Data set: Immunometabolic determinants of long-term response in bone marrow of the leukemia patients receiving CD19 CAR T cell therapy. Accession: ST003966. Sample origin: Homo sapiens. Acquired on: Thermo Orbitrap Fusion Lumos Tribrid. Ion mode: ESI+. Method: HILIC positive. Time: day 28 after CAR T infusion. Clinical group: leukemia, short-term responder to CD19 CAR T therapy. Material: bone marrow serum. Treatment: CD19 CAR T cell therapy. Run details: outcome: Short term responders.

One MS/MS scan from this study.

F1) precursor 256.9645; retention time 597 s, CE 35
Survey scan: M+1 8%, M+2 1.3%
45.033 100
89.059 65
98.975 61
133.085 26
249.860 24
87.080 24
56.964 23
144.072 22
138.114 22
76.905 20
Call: Fragments with one fitting formula: 45.033 C2H5O+.
